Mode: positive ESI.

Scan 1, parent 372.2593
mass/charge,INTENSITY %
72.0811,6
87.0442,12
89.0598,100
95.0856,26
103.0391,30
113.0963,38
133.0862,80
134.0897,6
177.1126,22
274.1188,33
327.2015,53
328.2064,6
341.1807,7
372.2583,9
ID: Likely formula C16H34O8 ([M+NH4]+, ion C16H38NO8+). Class: Organooxygen compounds. Estimated probability 0.82. It comes off at 2.3 min.
Annotated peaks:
- 87.0442 C4H7O2+
- 89.0598 C4H9O2+
- 95.0856 C7H11+
- 103.0391 C4H7O3+
- 113.0963 C7H13O+
- 133.0862 C6H13O3+
- 177.1126 C8H17O4+
- 327.2015 C14H31O8+ loss of C2H7N
- 372.2583 C16H38NO8+ (precursor)
Ranked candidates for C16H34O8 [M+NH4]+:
- CCOCCOCCOCCOCCOCCOCCOCCO (0.30)
- CCC(O)COCCOCCOCCOCCOCCOCCO (0.05)
- not listed (0.65)

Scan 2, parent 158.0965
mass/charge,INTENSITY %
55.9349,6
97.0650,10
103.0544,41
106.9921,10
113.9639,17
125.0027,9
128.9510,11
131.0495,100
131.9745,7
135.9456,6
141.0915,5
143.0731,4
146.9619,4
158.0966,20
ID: Ion formula probably C11H12N+. May be an in-source fragment. Much of the strong signal is not assigned to this ion. It comes off at 2.4 min.

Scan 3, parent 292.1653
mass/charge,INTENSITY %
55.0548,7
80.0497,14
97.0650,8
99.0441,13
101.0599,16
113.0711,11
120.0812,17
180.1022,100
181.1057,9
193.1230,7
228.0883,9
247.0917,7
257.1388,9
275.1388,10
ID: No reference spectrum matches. Formula candidates: C15H22N3O3+ 0.80. If C15H22N3O3+: fragment formulas: 275.1388 C15H19N2O3+, 193.1230 C12H17O2+, 180.1022 C10H14NO2+, 120.0812 C8H10N+, 113.0711 C5H9N2O+, 101.0599 C5H9O2+, 99.0441 C5H7O2+, 97.0650 C6H9O+, 80.0497 C5H6N+, 55.0548 C4H7+. Losses from the precursor: NH3 to 275.1388. It comes off at 2.4 min.

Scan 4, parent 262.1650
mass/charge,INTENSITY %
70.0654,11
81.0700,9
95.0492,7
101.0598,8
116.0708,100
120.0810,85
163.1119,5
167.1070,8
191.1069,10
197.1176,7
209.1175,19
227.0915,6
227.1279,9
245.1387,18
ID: Ion formula probably C12H24NO5+. Estimated probability 0.59. It comes off at 2.2 min.
Annotated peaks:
- 70.0654 C4H8N+
- 81.0700 C6H9+
- 95.0492 C6H7O+
- 101.0598 C5H9O2+
- 116.0708 C5H10NO2+
- 120.0810 C8H10N+
- 163.1119 C11H15O+ loss of CH9NO4
- 167.1070 C10H15O2+ loss of C2H9NO3
- 191.1069 C12H15O2+ loss of H9NO3
- 197.1176 C11H17O3+ loss of CH7NO2
- 209.1175 C12H17O3+ loss of 2 H2O + NH3
- 227.1279 C12H19O4+ loss of H2O + NH3
- 245.1387 C12H21O5+ loss of NH3

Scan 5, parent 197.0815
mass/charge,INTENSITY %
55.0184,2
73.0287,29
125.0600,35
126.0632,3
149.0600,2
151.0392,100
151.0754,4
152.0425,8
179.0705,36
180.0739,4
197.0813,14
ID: Tentatively beta-Hydroxypropiovanillone, COc1cc(C(=O)CCO)ccc1O (C10H12O4, [M+H]+). Class: Organooxygen compounds. Estimated probability 0.57. It comes off at 2.2 min.
Annotated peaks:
- 73.0287 C3H5O2+
- 125.0600 C7H9O2+ loss of C3H4O2
- 151.0392 C8H7O3+ loss of C2H6O
- 179.0705 C10H11O3+ loss of H2O
- 197.0813 C10H13O4+ (precursor)
Ranked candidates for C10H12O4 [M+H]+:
- beta-Hydroxypropiovanillone, COc1cc(C(=O)CCO)ccc1O (0.57)
- 3-hydroxy-1-(3-hydroxy-4-methoxyphenyl)propan-1-one, COc1ccc(C(=O)CCO)cc1O (0.03)
- not listed (0.40)

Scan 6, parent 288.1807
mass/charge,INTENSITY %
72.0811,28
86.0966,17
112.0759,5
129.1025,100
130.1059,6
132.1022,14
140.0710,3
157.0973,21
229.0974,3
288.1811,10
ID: Ion formula probably C14H26NO5+. May be an in-source fragment. Much of the strong signal is not assigned to this ion. It comes off at 2.2 min.

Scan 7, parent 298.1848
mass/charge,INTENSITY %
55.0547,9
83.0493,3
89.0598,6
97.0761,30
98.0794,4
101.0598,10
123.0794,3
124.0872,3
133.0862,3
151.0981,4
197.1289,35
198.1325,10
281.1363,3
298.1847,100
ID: Ion formula probably C15H25N2O4+. The selected precursor is its M+1 isotope peak. Estimated probability 0.70. It comes off at 2.2 min.

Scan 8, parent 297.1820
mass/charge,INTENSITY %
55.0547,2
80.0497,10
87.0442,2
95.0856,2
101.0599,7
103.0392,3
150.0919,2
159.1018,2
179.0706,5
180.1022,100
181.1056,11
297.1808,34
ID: Ion formula probably C15H25N2O4+. A better scan would help confirm this. Estimated probability 0.58. It comes off at 2.4 min.
Annotated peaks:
- 80.0497 C5H6N+
- 101.0599 C5H9O2+
- 179.0706 C10H11O3+
- 180.1022 C10H14NO2+
- 297.1808 C15H25N2O4+ (precursor)

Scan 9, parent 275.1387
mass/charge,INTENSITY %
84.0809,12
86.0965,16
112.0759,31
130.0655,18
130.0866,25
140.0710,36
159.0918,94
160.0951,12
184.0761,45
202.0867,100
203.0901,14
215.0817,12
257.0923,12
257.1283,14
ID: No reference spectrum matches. Formula candidates: C15H19N2O3+ 0.86. Top candidate: [M+H]+ of C15H18N2O3. If C15H19N2O3+: peaks explained: 257.1283 C15H17N2O2+, 215.0817 C12H11N2O2+, 202.0867 C12H12NO2+, 184.0761 C12H10NO+, 159.0918 C10H11N2+, 140.0710 C7H10NO2+, 130.0866 C6H12NO2+, 130.0655 C9H8N+, 112.0759 C6H10NO+, 86.0965 C5H12N+, 84.0809 C5H10N+. Losses from the precursor: H2O to 257.1283, C3H9NO2 to 184.0761. It comes off at 2.5 min.

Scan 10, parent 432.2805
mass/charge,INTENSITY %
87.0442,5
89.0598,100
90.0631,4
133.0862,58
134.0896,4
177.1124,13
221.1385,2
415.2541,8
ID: Likely Nonaethylene glycol, OCCOCCOCCOCCOCCOCCOCCOCCOCCO (C18H38O10, [M+NH4]+). Class: Organooxygen compounds. Estimated probability 0.88. It comes off at 2.5 min.
Annotated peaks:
- 87.0442 C4H7O2+
- 89.0598 C4H9O2+
- 133.0862 C6H13O3+
- 177.1124 C8H17O4+
- 415.2541 C18H39O10+ loss of NH3
Ranked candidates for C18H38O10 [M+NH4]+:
- Nonaethylene glycol, OCCOCCOCCOCCOCCOCCOCCOCCOCCO (0.88)
- not listed (0.12)

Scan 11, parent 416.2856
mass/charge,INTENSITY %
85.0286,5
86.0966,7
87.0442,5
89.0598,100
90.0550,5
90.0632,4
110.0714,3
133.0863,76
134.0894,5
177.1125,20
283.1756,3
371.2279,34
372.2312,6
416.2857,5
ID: Likely formula C18H38O9 ([M+NH4]+, ion C18H42NO9+). Class: Organooxygen compounds. Estimated probability 0.83. It comes off at 2.4 min.
Annotated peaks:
- 85.0286 C4H5O2+
- 87.0442 C4H7O2+
- 89.0598 C4H9O2+
- 133.0863 C6H13O3+
- 177.1125 C8H17O4+
- 371.2279 C16H35O9+ loss of C2H7N
- 416.2857 C18H42NO9+ (precursor)
Ranked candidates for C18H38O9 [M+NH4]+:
- 3,6,9,12,15,18,21,24-octaoxahexacosan-1-ol, CCOCCOCCOCCOCCOCCOCCOCCOCCO (0.41)
- not listed (0.59)

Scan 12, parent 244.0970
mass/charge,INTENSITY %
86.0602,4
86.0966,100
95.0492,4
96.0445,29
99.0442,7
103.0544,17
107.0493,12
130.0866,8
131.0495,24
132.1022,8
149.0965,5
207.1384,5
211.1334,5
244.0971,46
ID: Ion formula probably C14H14NO3+. It comes off at 2.3 min.

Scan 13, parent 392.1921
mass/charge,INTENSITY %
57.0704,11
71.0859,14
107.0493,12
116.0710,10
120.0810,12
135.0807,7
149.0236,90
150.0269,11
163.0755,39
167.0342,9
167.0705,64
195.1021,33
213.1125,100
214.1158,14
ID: [M+NH4]+ of C17H26O9; a weak lead is Dihydrosyringin, COc1cc(CCCO)cc(OC)c1OC1OC(CO)C(O)C(O)C1O or something close to it. Estimated probability 0.52. It comes off at 2.2 min.
Annotated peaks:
- 57.0704 C4H9+
- 71.0859 C5H11+
- 107.0493 C7H7O+
- 135.0807 C9H11O+
- 149.0236 C8H5O3+
- 163.0755 C10H11O2+
- 167.0342 C8H7O4+
- 167.0705 C9H11O3+
- 195.1021 C11H15O3+
- 213.1125 C11H17O4+
Ranked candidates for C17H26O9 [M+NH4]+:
- Dihydrosyringin, COc1cc(CCCO)cc(OC)c1OC1OC(CO)C(O)C(O)C1O (0.34)
- not listed (0.66)

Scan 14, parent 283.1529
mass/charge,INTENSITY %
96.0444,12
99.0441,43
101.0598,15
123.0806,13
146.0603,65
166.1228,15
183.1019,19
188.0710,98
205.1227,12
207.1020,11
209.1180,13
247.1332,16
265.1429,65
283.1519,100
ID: Ion formula probably C13H24NaO5+. A better scan would help confirm this. It comes off at 2.4 min.

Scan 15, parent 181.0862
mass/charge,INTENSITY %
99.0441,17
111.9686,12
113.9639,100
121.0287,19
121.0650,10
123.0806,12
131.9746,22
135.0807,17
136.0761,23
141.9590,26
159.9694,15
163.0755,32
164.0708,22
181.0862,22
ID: Ion formula probably C10H13O3+. Much of the strong signal is not assigned to this ion. It comes off at 2.3 min.

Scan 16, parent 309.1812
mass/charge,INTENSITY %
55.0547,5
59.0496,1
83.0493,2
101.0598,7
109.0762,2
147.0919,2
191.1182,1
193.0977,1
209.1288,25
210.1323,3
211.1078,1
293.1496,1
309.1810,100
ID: Ion formula probably C16H25N2O4+. Estimated probability 0.58. It comes off at 2.4 min.
Annotated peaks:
- 55.0547 C4H7+
- 83.0493 C5H7O+
- 101.0598 C5H9O2+
- 109.0762 C6H9N2+
- 147.0919 C9H11N2+
- 191.1182 C11H15N2O+
- 209.1288 C11H17N2O2+
- 309.1810 C16H25N2O4+ (precursor)

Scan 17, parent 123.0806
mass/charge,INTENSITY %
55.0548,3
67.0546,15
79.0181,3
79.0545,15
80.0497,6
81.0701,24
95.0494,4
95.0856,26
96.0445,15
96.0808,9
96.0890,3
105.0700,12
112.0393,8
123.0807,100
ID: Likely formula C8H10O ([M+H]+, ion C8H11O+). Estimated probability 0.82. It comes off at 2.3 min.
Annotated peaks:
- 55.0548 C4H7+ loss of C4H4O
- 67.0546 C5H7+ loss of C3H4O
- 79.0181 C5H3O+ loss of C3H8
- 79.0545 C6H7+ loss of C2H4O
- 81.0701 C6H9+ loss of C2H2O
- 95.0494 C6H7O+ loss of C2H4
- 95.0856 C7H11+ loss of CO
- 105.0700 C8H9+ loss of H2O
- 123.0807 C8H11O+ (precursor)

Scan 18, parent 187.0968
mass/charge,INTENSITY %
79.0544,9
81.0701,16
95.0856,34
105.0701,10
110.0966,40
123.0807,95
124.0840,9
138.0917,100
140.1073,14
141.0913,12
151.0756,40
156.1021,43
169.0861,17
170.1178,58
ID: Likely formula C9H14O4 ([M+H]+, ion C9H15O4+). Much of the strong signal is not assigned to this ion. It comes off at 2.3 min.

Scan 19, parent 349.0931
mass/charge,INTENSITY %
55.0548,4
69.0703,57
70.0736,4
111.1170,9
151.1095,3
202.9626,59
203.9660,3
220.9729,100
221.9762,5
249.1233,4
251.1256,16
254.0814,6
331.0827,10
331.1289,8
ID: Likely formula C12H22O8S ([M+Na]+, ion C12H22NaO8S+). Estimated probability 0.85. It comes off at 2.4 min.
Annotated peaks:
- 69.0703 C5H9+
- 111.1170 C8H15+
- 202.9626 C4H4NaO6S+
- 220.9729 C4H6NaO7S+
- 251.1256 C12H20NaO4+ loss of H2O4S
- 331.0827 C12H20NaO7S+ loss of H2O

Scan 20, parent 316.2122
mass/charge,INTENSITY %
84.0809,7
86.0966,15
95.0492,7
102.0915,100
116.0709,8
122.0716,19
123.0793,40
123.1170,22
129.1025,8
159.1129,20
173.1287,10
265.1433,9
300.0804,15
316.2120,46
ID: Likely formula C16H29NO5 ([M+H]+, ion C16H30NO5+). Estimated probability 0.80. It comes off at 2.2 min.
Annotated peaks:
- 84.0809 C5H10N+
- 86.0966 C5H12N+
- 95.0492 C6H7O+
- 102.0915 C5H12NO+
- 116.0709 C5H10NO2+
- 123.1170 C9H15+
- 316.2120 C16H30NO5+ (precursor)
Ranked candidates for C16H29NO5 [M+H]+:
- COC(=O)CCC(=O)OCCN1C(C)(C)CC(O)CC1(C)C (0.29)
- not listed (0.71)

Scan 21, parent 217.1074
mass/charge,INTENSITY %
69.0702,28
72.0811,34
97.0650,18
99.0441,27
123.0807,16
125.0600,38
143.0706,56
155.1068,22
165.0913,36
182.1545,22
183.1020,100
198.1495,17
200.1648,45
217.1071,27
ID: The ion is C10H17O5+. Estimated probability 0.98. It comes off at 2.2 min.
Annotated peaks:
- 69.0702 C5H9+
- 97.0650 C6H9O+
- 99.0441 C5H7O2+
- 123.0807 C8H11O+ loss of C2H6O4
- 125.0600 C7H9O2+ loss of C3H8O3
- 143.0706 C7H11O3+ loss of C3H6O2
- 155.1068 C9H15O2+ loss of CH2O3
- 217.1071 C10H17O5+ (precursor)

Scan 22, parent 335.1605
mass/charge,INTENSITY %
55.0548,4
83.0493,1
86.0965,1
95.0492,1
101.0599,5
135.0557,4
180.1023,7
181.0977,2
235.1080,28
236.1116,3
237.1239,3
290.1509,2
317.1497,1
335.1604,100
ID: Ion formula probably C17H23N2O5+. A better scan would help confirm this. Estimated probability 0.84. It comes off at 2.4 min.
Annotated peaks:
- 55.0548 C4H7+
- 83.0493 C5H7O+
- 86.0965 C5H12N+
- 95.0492 C6H7O+
- 101.0599 C5H9O2+
- 135.0557 C7H7N2O+
- 180.1023 C10H14NO2+
- 181.0977 C9H13N2O2+
- 235.1080 C12H15N2O3+
- 237.1239 C12H17N2O3+ loss of C5H6O2
- 317.1497 C17H21N2O4+ loss of H2O
- 335.1604 C17H23N2O5+ (precursor)

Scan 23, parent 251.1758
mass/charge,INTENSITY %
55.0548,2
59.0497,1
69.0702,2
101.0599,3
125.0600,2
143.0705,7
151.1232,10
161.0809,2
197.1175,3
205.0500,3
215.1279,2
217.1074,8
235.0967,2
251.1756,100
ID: Ion formula probably C14H23N2O2+. A better scan would help confirm this. It comes off at 2.2 min.

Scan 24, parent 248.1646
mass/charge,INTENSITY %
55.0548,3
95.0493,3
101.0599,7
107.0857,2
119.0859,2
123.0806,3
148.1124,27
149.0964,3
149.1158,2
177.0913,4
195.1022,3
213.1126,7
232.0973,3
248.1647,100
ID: Ion formula probably C15H22NO2+. Estimated probability 0.71. It comes off at 2.5 min.
Annotated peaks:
- 55.0548 C4H7+
- 95.0493 C6H7O+
- 101.0599 C5H9O2+
- 107.0857 C8H11+
- 119.0859 C9H11+
- 123.0806 C8H11O+
- 148.1124 C10H14N+
- 149.0964 C10H13O+ loss of C5H9NO
- 177.0913 C11H13O2+ loss of C4H9N
- 248.1647 C15H22NO2+ (precursor)

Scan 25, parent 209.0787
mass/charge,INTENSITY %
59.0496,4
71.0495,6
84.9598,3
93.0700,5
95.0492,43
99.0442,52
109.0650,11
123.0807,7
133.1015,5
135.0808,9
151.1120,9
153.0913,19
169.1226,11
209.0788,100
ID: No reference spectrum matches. No confident formula. Low-mass fragments fit 123.0807 C8H11O+, 109.0650 C7H9O+, 99.0442 C5H7O2+, 95.0492 C6H7O+, 93.0700 C7H9+, 71.0495 C4H7O+, 59.0496 C3H7O+. It comes off at 2.3 min.

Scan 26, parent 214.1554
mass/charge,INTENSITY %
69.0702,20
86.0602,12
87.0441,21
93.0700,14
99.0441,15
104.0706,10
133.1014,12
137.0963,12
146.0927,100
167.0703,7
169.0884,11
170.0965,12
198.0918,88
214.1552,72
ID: Likely formula C10H19N3O2 ([M+H]+, ion C10H20N3O2+). Estimated probability 0.84. It comes off at 2.2 min.
Annotated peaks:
- 69.0702 C5H9+
- 86.0602 C4H8NO+
- 87.0441 C4H7O2+
- 93.0700 C7H9+
- 99.0441 C5H7O2+
- 104.0706 C4H10NO2+
- 137.0963 C9H13O+ loss of CH7N3O
- 146.0927 C5H12N3O2+ loss of C5H8
- 214.1552 C10H20N3O2+ (precursor)
Ranked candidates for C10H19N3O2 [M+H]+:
- N-(3-carboxypropyl)-N-(3-methyl-2-butenyl) guanidine, CC(C)=CCN(CCCC(=O)O)C(=N)N (0.12)
- CC(C)=CCNC(N)=NCCCC(=O)O (0.06)
- CC(C)=CCOC(=O)CCCN=C(N)N (in silico) (0.04)
- not listed (0.78)

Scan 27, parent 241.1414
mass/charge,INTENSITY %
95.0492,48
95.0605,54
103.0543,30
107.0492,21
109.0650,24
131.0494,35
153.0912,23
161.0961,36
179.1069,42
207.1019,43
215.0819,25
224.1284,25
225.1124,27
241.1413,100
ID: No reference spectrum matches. No confident formula. Low-mass fragments fit 95.0605 C5H7N2+. It comes off at 2.2 min.

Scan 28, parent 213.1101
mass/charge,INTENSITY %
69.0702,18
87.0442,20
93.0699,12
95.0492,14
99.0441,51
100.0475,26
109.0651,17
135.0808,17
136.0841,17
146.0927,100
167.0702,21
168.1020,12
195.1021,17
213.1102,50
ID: The ion is C9H18NaO4+. Another ion of the same compound would help confirm this. It comes off at 2.2 min.

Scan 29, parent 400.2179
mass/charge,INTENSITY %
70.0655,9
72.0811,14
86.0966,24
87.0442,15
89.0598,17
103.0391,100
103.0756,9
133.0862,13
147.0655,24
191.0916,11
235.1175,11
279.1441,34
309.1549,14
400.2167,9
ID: Ion formula probably C16H34NO10+. Estimated probability 0.59. It comes off at 2.3 min.
Annotated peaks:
- 87.0442 C4H7O2+
- 89.0598 C4H9O2+
- 103.0391 C4H7O3+
- 103.0756 C5H11O2+
- 133.0862 C6H13O3+
- 147.0655 C6H11O4+
- 191.0916 C8H15O5+
- 235.1175 C10H19O6+
- 279.1441 C12H23O7+
- 309.1549 C13H25O8+ loss of C3H9NO2
- 400.2167 C16H34NO10+ (precursor)

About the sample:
Sample origin: Homo sapiens
MS platform: Q Exactive
Study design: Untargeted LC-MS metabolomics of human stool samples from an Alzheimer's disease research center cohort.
Sample metadata: material: stool
Study: U19 Stanford ADRC Samples
